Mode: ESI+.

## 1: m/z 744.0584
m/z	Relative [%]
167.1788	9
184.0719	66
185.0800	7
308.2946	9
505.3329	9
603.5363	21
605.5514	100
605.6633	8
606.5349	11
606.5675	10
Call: Fragments with one fitting formula: 167.1788 C12H23+. RT 9.5 min.

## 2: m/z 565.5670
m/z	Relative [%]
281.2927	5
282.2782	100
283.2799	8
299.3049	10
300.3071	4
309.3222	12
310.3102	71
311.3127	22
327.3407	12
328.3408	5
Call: [M+H]+ of C36H72N2O2; probably N-[2-(hexadecanoylamino)ethyl]octadecanamide, CCCCCCCCCCCCCCCCCC(=O)NCCNC(=O)CCCCCCCCCCCCCCC or a near isomer. Likely class: Fatty Acyls. A better scan would help confirm this. RT 9.2 min.
Candidates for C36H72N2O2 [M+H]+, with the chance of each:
  N-[2-(hexadecanoylamino)ethyl]octadecanamide, CCCCCCCCCCCCCCCCCC(=O)NCCNC(=O)CCCCCCCCCCCCCCC (0.74)
  not listed (0.26)
Peaks:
  282.2782 C18H36NO+
  299.3049 C18H39N2O+
  310.3102 C20H40NO+

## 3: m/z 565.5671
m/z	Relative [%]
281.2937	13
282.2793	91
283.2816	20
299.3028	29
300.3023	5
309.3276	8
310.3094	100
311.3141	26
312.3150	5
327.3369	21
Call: [M+H]+ of C36H72N2O2; probably N-[2-(hexadecanoylamino)ethyl]octadecanamide, CCCCCCCCCCCCCCCCCC(=O)NCCNC(=O)CCCCCCCCCCCCCCC or a near isomer. RT 9.7 min.
Candidates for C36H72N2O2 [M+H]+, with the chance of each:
  N-[2-(hexadecanoylamino)ethyl]octadecanamide, CCCCCCCCCCCCCCCCCC(=O)NCCNC(=O)CCCCCCCCCCCCCCC (0.72)
  not listed (0.28)
Peaks:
  281.2937 C18H37N2+
  282.2793 C18H36NO+
  309.3276 C20H41N2+
  310.3094 C20H40NO+
  327.3369 C20H43N2O+

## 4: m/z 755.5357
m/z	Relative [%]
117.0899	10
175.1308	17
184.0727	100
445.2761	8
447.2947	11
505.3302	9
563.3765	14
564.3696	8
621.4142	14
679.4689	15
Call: Best ion formula, uncertain: C41H76N2O8P+. A better scan would help confirm this. RT 9.4 min.
Peaks:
  184.0727 C5H15NO4P+
  505.3302 C26H50O7P+
  679.4689 C39H68O7P+

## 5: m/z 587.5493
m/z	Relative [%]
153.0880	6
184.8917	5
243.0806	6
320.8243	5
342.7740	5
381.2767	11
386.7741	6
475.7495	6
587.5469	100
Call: Best ion formula, uncertain: C36H72N2NaO2+. This ion alone may not settle the call. RT 9.2 min.

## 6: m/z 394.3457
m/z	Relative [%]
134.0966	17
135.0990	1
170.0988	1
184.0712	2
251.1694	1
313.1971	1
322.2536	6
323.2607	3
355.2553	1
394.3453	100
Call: Likely formula C28H43N ([M+H]+, ion C28H44N+). Likely class: Benzene and substituted derivatives. A better scan would help confirm this. RT 9.9 min.
Candidates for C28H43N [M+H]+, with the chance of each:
  DODPA, CC(C)(C)CC(C)(C)c1ccc(Nc2ccc(C(C)(C)CC(C)(C)C)cc2)cc1 (0.30)
  CCCCCC(C)(C)c1ccc(Nc2ccc(C(C)(C)CCCCC)cc2)cc1 (0.11)
  CCC(C)(C)C(C)(C)c1ccc(Nc2ccc(C(C)(C)C(C)(C)CC)cc2)cc1 (0.04)
  not listed (0.55)
Peaks:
  134.0966 C9H12N+
  322.2536 C23H32N+
  323.2607 C23H33N+•
  394.3453 precursor

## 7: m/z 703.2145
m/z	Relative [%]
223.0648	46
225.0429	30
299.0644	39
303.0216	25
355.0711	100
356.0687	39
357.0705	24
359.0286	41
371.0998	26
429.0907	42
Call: Likely siloxane background ion. RT 9.5 min.

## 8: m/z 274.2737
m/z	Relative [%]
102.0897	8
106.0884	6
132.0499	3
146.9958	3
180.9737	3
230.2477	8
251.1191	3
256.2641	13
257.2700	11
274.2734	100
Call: Composition C16H36NO2+; not identified further. RT 5.3 min.

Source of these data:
Acquired on: maXis
Method: positive ESI, C18 RP-UPLC, maXis Impact, methanol blank
Run type: blank
Tags: breast milk, GNPS, SEED CMI
MassIVE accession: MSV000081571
